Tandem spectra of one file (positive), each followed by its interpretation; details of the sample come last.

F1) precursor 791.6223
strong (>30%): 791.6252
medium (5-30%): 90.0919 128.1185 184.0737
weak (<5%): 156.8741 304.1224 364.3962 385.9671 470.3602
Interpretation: Fragments with one fitting formula: 128.1185 C6H14N3+, 90.0919 C4H12NO+. Retention 1137 s.

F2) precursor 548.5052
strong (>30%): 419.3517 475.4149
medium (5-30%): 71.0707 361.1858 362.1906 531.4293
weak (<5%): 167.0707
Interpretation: [M+NH4]+ of C35H62O3; a weak lead is Irganox 1076, CCCCCCCCCCCCCCCCCCOC(=O)CCc1cc(C(C)(C)C)c(O)c(C(C)(C)C)c1 or something close to it. This scan alone may not settle the call. Estimated probability 0.63. Retention 1139 s.
Chance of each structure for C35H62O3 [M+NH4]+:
- Irganox 1076, CCCCCCCCCCCCCCCCCCOC(=O)CCc1cc(C(C)(C)C)c(O)c(C(C)(C)C)c1 (63%)
- octadecyl 3-(2,3-ditert-butyl-4-hydroxyphenyl)propanoate, CCCCCCCCCCCCCCCCCCOC(=O)CCc1ccc(O)c(C(C)(C)C)c1C(C)(C)C (4%)
- other (33%)
Peaks:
- 475.4149 C31H55O3+ (loss of C4H11N)
- 419.3517 C27H47O3+ (loss of C8H19N)

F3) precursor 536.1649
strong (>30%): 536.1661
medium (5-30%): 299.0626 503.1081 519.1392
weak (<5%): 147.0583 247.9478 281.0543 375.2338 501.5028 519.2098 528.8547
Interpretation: Reads as siloxane background ion. This scan alone may not settle the call. Estimated probability 0.87. Retention 1139 s.

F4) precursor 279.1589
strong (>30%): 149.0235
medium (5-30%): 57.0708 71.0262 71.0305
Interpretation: Best ion formula, uncertain: C16H23O4+. This scan alone may not settle the call. Estimated probability 0.79. Retention 1140 s.
Chance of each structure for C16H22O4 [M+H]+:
- O=C1CCC2(CC1)OOC1(O2)C2CC3CC(C2)CC1C3 (37%)
- Diisobutyl phthalate, CC(C)COC(=O)c1ccccc1C(=O)OCC(C)C (14%)
- Dibutyl phthalate, CCCCOC(=O)c1ccccc1C(=O)OCCCC (5%)
- other (44%)
Peaks:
- 149.0235 C8H5O3+ (loss of C8H18O)
- 57.0708 C4H9+

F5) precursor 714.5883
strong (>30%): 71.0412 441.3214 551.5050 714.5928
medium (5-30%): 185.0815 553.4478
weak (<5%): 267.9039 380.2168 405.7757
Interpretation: C41H80NO8+; most likely C41H76O8 as [M+NH4]+. No structure assigned. Class: Glycerolipids. Estimated probability 0.92. Retention 1150 s.
Peaks:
- 714.5928 precursor
- 553.4478 C33H61O6+ (loss of C8H19NO2)
- 551.5050 C35H67O4+ (loss of C6H13NO4)
- 441.3214 C25H45O6+
- 185.0815 C9H13O4+

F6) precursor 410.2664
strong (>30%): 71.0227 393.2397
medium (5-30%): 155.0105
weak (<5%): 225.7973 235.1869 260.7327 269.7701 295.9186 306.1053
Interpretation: Best ion formula, uncertain: C21H36N3O5+. Estimated probability 0.61. Retention 1152 s.
Peaks:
- 393.2397 C21H33N2O5+ (loss of NH3)

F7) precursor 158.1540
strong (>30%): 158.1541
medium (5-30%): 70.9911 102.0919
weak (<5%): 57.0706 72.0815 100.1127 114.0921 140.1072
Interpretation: Best ion formula, uncertain: C9H20NO+. Estimated probability 0.68. Retention 1153 s.
Peaks:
- 158.1541 precursor
- 102.0919 C5H12NO+ (loss of C4H8)
- 72.0815 C4H10N+ (loss of C5H10O)
- 57.0706 C4H9+ (loss of C5H11NO)

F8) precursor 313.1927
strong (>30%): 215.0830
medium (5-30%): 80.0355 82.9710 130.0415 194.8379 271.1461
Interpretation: C17H30O3P+; most likely C17H29O3P as [M+H]+. No structure assigned. Estimated probability 0.72. Retention 1155 s.
Peaks:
- 271.1461 C14H24O3P+ (loss of C3H6)
- 215.0830 C10H16O3P+ (loss of C7H14)

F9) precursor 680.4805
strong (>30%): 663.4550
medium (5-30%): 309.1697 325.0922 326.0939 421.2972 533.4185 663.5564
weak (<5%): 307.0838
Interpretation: Tentatively Tris(2,4-di-tert-butylphenyl)phosphate, CC(C)(C)c1ccc(OP(=O)(Oc2ccc(C(C)(C)C)cc2C(C)(C)C)Oc2ccc(C(C)(C)C)cc2C(C)(C)C)c(C(C)(C)C)c1 (C42H63O4P, [M+NH4]+). This scan alone may not settle the call. Estimated probability 0.62. Retention 1159 s.
Chance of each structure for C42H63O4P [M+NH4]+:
- Tris(2,4-di-tert-butylphenyl)phosphate, CC(C)(C)c1ccc(OP(=O)(Oc2ccc(C(C)(C)C)cc2C(C)(C)C)Oc2ccc(C(C)(C)C)cc2C(C)(C)C)c(C(C)(C)C)c1 (62%)
- other (38%)
Peaks:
- 663.4550 C42H64O4P+ (loss of NH3)
- 326.0939 C18H17NO3P+

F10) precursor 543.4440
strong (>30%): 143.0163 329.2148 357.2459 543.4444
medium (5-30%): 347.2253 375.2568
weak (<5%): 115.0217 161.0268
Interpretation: [M+H]+ of C32H62O4S; a weak lead is dodecyl 3-(3-oxo-3-tetradecoxypropyl)sulfanylpropanoate, CCCCCCCCCCCCCCOC(=O)CCSCCC(=O)OCCCCCCCCCCCC or something close to it. Estimated probability 0.67. Retention 1160 s.
Chance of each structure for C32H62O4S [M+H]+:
- dodecyl 3-(3-oxo-3-tetradecoxypropyl)sulfanylpropanoate, CCCCCCCCCCCCCCOC(=O)CCSCCC(=O)OCCCCCCCCCCCC (67%)
- other (33%)
Peaks:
- 543.4444 precursor
- 375.2568 C20H39O4S+ (loss of C12H24)
- 357.2459 C20H37O3S+ (loss of C12H26O)
- 347.2253 C18H35O4S+ (loss of C14H28)
- 329.2148 C18H33O3S+
- 161.0268 C6H9O3S+
- 143.0163 C6H7O2S+
- 115.0217 C5H7OS+

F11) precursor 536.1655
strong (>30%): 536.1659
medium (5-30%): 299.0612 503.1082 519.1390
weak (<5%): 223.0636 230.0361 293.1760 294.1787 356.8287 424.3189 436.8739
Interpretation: Reads as siloxane background ion. This scan alone may not settle the call. Estimated probability 0.86. Retention 1162 s.

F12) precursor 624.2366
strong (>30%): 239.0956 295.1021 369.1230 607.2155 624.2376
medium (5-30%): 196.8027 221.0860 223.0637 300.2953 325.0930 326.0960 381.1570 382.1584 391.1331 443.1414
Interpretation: Reads as siloxane background ion. This scan alone may not settle the call. Estimated probability 0.92. Retention 1162 s.

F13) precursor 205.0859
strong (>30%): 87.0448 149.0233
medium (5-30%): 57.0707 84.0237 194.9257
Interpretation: Likely Monobutyl phthalate, CCCCOC(=O)c1ccccc1C(=O)O (C12H14O4, [M+H-H2O]+). Estimated probability 0.80. Retention 1166 s.
Chance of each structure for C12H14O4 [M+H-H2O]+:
- Monobutyl phthalate, CCCCOC(=O)c1ccccc1C(=O)O (80%)
- other (20%)
Peaks:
- 149.0233 C8H5O3+ from *C(=O)c1ccccc1C(=O)O
- 87.0448 C4H7O2+ (loss of C8H6O)
- 57.0707 C4H9+ from *CCCC

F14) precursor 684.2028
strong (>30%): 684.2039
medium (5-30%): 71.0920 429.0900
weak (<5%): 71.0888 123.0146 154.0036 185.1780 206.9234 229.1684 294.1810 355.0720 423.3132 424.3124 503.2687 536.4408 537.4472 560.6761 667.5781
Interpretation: Reads as siloxane background ion. This scan alone may not settle the call. Estimated probability 0.92. Retention 1170 s.

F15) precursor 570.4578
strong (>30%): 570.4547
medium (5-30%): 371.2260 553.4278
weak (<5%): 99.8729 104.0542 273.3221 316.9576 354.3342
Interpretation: Best ion formula, uncertain: C33H64NO4S+. Estimated probability 0.71. Retention 1170 s.
Peaks:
- 570.4547 precursor
- 553.4278 C33H61O4S+ (loss of NH3)
- 371.2260 C20H35O4S+ (loss of C13H29N)

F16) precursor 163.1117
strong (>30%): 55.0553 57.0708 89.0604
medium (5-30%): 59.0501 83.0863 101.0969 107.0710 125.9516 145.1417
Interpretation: Best ion formula, uncertain: C11H15O+. May be an in-source fragment. Retention 1174 s.

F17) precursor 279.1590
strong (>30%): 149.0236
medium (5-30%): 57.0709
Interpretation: C16H23O4+; most likely C16H22O4 as [M+H]+. No structure assigned. This scan alone may not settle the call. Estimated probability 0.74. Retention 1174 s.
Chance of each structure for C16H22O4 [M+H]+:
- Dibutyl phthalate, CCCCOC(=O)c1ccccc1C(=O)OCCCC (30%)
- Diisobutyl phthalate, CC(C)COC(=O)c1ccccc1C(=O)OCC(C)C (8%)
- other (62%)
Peaks:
- 149.0236 C8H5O3+ (loss of C8H18O)
- 57.0709 C4H9+

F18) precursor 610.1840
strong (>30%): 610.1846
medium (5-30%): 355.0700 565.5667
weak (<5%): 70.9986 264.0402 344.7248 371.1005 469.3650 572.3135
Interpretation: Reads as siloxane background ion. This scan alone may not settle the call. Estimated probability 0.90. Retention 1176 s.

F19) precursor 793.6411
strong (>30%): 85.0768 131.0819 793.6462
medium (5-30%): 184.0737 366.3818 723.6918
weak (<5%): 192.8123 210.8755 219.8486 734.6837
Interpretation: Fragments with one fitting formula: 131.0819 C5H11N2O2+, 85.0768 C4H9N2+. Retention 1176 s.

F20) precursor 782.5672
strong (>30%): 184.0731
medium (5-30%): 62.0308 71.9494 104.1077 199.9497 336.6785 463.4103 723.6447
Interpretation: Best ion formula, uncertain: C42H82NNaO8P+. This scan alone may not settle the call. Estimated probability 0.79. Retention 1177 s.
Peaks:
- 104.1077 C5H14NO+

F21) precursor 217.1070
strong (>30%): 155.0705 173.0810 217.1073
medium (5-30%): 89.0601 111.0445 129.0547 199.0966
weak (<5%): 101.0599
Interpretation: Best ion formula, uncertain: C10H17O5+. This scan alone may not settle the call. Estimated probability 0.58. Retention 1178 s.
Chance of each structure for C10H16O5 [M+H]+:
- Lactone G (AA-DEG), O=C1CCCCC(=O)OCCOCCO1 (34%)
- other (66%)
Peaks:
- 217.1073 precursor
- 199.0966 C10H15O4+ (loss of H2O)
- 173.0810 C8H13O4+ (loss of C2H4O)
- 155.0705 C8H11O3+ (loss of C2H6O2)
- 129.0547 C6H9O3+ (loss of C4H8O2)
- 111.0445 C6H7O2+ (loss of C4H10O3)
- 101.0599 C5H9O2+ (loss of C5H8O3)
- 89.0601 C4H9O2+ (loss of C6H8O3)

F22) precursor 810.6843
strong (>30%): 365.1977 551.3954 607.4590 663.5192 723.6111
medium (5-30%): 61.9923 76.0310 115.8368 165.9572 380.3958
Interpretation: Best ion formula, uncertain: C48H92NO8+. This scan alone may not settle the call. Retention 1181 s.

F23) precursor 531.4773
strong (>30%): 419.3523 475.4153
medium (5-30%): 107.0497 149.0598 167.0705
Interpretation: [M+H]+ of C35H62O3; probably Irganox 1076, CCCCCCCCCCCCCCCCCCOC(=O)CCc1cc(C(C)(C)C)c(O)c(C(C)(C)C)c1 or a near isomer. Estimated probability 0.90. Retention 1181 s.
Chance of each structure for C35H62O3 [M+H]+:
- Irganox 1076, CCCCCCCCCCCCCCCCCCOC(=O)CCc1cc(C(C)(C)C)c(O)c(C(C)(C)C)c1 (48%)
- other (52%)
Peaks:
- 475.4153 C31H55O3+ (loss of C4H8)
- 419.3523 C27H47O3+ (loss of C8H16)
- 167.0705 C9H11O3+
- 149.0598 C9H9O2+
- 107.0497 C7H7O+

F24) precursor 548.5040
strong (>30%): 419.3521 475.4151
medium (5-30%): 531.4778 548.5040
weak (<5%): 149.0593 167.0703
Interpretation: [M+NH4]+ of C35H62O3; probably Irganox 1076, CCCCCCCCCCCCCCCCCCOC(=O)CCc1cc(C(C)(C)C)c(O)c(C(C)(C)C)c1 or a near isomer. Estimated probability 0.75. Retention 1182 s.
Chance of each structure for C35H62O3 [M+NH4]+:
- Irganox 1076, CCCCCCCCCCCCCCCCCCOC(=O)CCc1cc(C(C)(C)C)c(O)c(C(C)(C)C)c1 (75%)
- octadecyl 3-(2,3-ditert-butyl-4-hydroxyphenyl)propanoate, CCCCCCCCCCCCCCCCCCOC(=O)CCc1ccc(O)c(C(C)(C)C)c1C(C)(C)C (3%)
- other (22%)
Peaks:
- 548.5040 precursor
- 531.4778 C35H63O3+ (loss of NH3)
- 475.4151 C31H55O3+ (loss of C4H11N)
- 419.3521 C27H47O3+ (loss of C8H19N)

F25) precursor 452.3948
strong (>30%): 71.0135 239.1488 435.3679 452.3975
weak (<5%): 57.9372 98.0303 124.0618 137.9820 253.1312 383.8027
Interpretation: Neutral losses: NH3 to 435.3679. Fragments with one fitting formula: 71.0135 C3H3O2+. Retention 1184 s.

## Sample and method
Acquired on: Q Exactive
Material: lipid standard mix
Run type: standard
Title: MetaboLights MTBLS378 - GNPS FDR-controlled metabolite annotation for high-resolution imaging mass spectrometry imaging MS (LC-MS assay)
